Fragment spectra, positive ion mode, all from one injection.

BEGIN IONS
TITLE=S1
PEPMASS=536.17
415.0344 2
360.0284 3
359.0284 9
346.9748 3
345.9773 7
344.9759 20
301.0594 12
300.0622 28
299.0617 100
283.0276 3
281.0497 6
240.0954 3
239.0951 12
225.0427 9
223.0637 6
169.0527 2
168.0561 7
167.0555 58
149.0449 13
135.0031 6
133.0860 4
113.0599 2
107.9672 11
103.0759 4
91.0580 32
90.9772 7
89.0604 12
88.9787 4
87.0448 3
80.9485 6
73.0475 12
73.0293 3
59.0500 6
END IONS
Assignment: Reads as siloxane background ion. Estimated probability 0.95. Observed at 2.2 min.

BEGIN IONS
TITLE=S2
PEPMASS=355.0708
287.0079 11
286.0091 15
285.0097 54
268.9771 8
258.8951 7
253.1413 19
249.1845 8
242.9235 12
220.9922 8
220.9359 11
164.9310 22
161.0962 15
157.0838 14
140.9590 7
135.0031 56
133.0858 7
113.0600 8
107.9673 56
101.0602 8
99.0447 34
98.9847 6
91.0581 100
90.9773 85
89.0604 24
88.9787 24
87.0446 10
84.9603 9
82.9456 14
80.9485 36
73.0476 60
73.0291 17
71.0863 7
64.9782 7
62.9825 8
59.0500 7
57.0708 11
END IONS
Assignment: Reads as siloxane background ion. This scan alone may not settle the call. Estimated probability 0.93. Observed at 2.2 min.

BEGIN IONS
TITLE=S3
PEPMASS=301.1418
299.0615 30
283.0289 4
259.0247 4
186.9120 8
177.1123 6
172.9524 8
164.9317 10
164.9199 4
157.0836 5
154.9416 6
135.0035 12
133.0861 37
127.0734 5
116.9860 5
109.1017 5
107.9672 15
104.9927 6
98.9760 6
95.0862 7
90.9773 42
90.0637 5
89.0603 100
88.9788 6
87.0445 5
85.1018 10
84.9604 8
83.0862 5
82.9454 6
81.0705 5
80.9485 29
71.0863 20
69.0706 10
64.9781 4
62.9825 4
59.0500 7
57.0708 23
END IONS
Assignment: By mass alone: 109.1017 C8H13+, 95.0862 C7H11+, 89.0603 C4H9O2+, 85.1018 C6H13+, 81.0705 C6H9+, 71.0863 C5H11+, 69.0706 C5H9+, 59.0500 C3H7O+, 57.0708 C4H9+. Often a marker: 89.0603 (polyethylene glycol unit); isomers are possible. Formula: undetermined. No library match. Observed at 2.2 min.

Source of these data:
Organism: Theonella swinhoei
Mass spectrometer: Q Exactive
Preparation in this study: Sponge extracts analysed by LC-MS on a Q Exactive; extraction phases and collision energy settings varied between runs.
Study: Theonella swinhoei (white chemotype)
